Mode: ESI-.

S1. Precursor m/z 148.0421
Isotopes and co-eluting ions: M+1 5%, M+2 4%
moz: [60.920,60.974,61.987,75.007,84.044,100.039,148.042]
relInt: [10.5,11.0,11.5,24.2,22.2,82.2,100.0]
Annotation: Tentative composition C5H8NO4-. The selected precursor is its M+2 isotope peak. It comes off at 4.9 min. CE 40.

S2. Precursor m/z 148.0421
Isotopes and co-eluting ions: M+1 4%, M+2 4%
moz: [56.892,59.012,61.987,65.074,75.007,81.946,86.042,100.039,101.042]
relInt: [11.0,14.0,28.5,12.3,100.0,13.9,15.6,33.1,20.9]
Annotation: Ion formula C5H10NO2S-; adduct and structure open. A better scan would help confirm this. Much of the strong signal is not assigned to this ion. It comes off at 5.0 min. CE 35.

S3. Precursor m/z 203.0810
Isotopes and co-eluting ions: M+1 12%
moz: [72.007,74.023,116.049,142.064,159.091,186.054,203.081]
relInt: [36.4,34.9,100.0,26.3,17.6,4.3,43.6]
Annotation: Tentative composition C11H11N2O2-. The call may need more than this one scan. Much of the strong signal is not assigned to this ion. It comes off at 5.0 min. CE 35.

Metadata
Sample origin: Mus musculus
MS platform: Thermo Q Exactive Orbitrap
Preparation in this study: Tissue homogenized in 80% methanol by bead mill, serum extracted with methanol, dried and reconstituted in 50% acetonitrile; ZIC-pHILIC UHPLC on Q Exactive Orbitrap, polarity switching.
Sample: health: diabetic pregnancy (hyperglycemic); genotype: Akita diabetic dam; time: embryonic day 10; treatment: 13C-glucose infusion of dam for 3 hours; material: maternal serum
Title: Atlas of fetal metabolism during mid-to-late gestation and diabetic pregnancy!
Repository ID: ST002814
